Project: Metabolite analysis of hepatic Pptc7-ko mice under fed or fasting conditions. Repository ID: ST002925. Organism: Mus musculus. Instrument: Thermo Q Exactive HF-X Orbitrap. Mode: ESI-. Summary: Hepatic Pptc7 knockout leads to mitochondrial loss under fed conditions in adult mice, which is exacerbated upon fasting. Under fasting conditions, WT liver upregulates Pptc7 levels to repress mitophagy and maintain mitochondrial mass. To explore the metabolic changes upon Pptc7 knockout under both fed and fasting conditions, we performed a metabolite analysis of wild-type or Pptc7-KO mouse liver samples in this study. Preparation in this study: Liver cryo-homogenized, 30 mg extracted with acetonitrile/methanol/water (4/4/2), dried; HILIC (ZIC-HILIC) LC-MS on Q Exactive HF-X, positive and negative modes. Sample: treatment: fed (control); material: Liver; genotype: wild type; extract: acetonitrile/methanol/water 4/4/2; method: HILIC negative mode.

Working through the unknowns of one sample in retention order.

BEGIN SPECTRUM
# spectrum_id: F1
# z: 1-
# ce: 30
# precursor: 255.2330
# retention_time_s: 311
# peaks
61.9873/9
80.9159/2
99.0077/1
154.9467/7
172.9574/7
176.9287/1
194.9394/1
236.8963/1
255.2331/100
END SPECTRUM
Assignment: Tentative composition C16H31O2-. The call may need more than this one scan.

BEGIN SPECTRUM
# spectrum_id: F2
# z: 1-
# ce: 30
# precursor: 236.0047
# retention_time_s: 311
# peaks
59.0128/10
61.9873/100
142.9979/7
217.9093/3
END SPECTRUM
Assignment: Ranked ion formulas (unconfirmed): C6H6NO9- 0.81; C7H10NO4S2- 0.18. Under C6H6NO9-: assigned ions: 142.9979 C5H3O5-, 59.0128 C2H3O2-. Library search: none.

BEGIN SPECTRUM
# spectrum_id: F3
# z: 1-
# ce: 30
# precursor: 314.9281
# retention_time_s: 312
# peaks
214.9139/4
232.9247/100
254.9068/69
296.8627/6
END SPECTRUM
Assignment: Reads as inorganic or metal-containing ion. Estimated probability 0.80.

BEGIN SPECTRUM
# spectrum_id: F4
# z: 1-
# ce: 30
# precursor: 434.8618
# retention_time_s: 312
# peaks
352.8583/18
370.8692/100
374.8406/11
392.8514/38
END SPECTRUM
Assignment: Reads as inorganic or metal-containing ion. Estimated probability 0.80.

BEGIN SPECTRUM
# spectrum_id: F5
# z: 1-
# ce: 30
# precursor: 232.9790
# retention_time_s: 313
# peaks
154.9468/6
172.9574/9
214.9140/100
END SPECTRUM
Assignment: Reads as inorganic or metal-containing ion. Estimated probability 0.80. The spectrum may be mixed.

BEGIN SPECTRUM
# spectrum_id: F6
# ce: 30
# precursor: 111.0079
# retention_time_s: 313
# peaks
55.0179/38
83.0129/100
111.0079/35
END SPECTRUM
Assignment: Losses from the precursor: CO to 83.0129. Formula: undetermined. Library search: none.

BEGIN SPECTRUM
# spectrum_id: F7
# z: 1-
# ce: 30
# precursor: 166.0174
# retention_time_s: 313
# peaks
79.9564/4
80.9642/1 HO3S- (loss of C4H7NO)
102.0552/1 C4H8NO2- (loss of O2S)
106.9801/4 C2H3O3S- (loss of C2H5NO)
124.0067/2 C2H6NO3S- taurine
166.0175/100 C4H8NO4S- (precursor)
END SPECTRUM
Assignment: Likely N-Acetyltaurine, CC(=O)NCCS(=O)(=O)O (C4H9NO4S, [M-H]-). Class: Organic sulfonic acids and derivatives. Estimated probability 0.75.
Possible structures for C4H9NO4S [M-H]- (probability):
- N-Acetyltaurine, CC(=O)NCCS(=O)(=O)O 75%
- not listed 25%

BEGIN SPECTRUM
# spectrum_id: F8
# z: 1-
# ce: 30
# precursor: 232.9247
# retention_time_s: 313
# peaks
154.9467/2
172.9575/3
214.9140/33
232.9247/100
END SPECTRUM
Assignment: Reads as inorganic or metal-containing ion. Estimated probability 0.80.

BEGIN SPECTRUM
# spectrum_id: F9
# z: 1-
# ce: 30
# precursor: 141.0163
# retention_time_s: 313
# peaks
50.0677/6
51.9292/6
59.0128/100 C2H3O2- (loss of C2H3NaO2)
59.9692/6
74.1013/7
121.1094/6
122.9398/8
134.0078/7
141.0201/28
END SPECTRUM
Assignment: Tentative composition C4H6NaO4-. This ion alone may not settle the call. Estimated probability 0.58.

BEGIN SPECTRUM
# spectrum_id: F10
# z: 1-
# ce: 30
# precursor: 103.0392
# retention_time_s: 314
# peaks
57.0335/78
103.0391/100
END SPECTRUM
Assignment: Losses from the precursor: CH2O2 to 57.0335. Formula: undetermined. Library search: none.

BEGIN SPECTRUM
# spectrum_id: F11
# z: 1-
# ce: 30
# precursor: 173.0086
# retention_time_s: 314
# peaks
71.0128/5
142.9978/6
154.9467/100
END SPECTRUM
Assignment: Ion formula C6H5O6-; adduct and structure open. A better scan would help confirm this. Some main peaks are unassigned, so the spectrum may be mixed. The spectrum may be mixed.

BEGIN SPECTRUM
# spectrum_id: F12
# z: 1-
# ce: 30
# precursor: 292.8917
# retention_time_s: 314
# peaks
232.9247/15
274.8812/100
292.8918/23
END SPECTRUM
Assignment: Reads as inorganic or metal-containing ion. A better scan would help confirm this. Estimated probability 0.78.

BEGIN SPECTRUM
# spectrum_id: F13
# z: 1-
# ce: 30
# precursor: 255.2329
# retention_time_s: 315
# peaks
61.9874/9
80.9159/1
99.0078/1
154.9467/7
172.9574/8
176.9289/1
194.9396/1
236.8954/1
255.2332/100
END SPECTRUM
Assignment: Ion formula C16H31O2-; adduct and structure open. Possibly formed in the source.

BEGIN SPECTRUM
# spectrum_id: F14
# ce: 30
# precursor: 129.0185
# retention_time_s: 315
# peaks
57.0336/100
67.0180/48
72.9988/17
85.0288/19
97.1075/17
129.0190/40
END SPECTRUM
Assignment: Losses from the precursor: CO2 to 85.0288. Formula: undetermined. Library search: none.

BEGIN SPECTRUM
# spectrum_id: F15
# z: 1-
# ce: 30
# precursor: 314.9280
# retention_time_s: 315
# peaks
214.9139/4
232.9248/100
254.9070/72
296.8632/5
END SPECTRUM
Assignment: Reads as inorganic or metal-containing ion. Estimated probability 0.80.

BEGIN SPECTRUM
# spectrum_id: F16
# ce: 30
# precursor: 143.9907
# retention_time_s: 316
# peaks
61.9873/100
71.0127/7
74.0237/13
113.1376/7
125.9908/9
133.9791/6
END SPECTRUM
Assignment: Formula: undetermined. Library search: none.

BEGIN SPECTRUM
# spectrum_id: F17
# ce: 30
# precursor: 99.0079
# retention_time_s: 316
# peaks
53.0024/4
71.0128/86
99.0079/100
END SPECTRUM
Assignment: Losses from the precursor: CO to 71.0128. Formula: undetermined. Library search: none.

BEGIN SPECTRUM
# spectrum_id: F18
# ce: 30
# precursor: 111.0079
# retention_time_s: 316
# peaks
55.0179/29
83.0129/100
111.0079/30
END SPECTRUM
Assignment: Losses from the precursor: CO to 83.0129. Formula: undetermined. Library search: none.

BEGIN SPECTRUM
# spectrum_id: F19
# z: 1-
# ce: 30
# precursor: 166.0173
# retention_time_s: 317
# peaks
79.9563/4
80.9642/1 HO3S- (loss of C4H7NO)
102.0552/1 C4H8NO2- (loss of O2S)
106.9799/4 C2H3O3S- (loss of C2H5NO)
124.0065/2 C2H6NO3S- taurine
166.0174/100 C4H8NO4S- (precursor)
END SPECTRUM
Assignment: Likely N-Acetyltaurine, CC(=O)NCCS(=O)(=O)O (C4H9NO4S, [M-H]-). Class: Organic sulfonic acids and derivatives. Estimated probability 0.75.
Possible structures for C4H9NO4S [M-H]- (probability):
- N-Acetyltaurine, CC(=O)NCCS(=O)(=O)O 75%
- not listed 25%

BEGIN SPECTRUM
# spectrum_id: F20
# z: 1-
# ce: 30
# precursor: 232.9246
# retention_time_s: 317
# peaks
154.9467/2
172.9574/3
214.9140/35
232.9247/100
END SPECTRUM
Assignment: Reads as inorganic or metal-containing ion. Estimated probability 0.80.

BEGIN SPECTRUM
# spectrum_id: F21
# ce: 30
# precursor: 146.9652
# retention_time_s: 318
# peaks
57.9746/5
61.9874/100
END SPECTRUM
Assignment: Reads as inorganic or metal-containing ion. Estimated probability 0.65.

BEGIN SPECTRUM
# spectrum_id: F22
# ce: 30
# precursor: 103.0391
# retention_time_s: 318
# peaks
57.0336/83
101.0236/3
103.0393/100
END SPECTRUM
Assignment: Losses from the precursor: CH2O2 to 57.0336. Formula: undetermined. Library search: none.
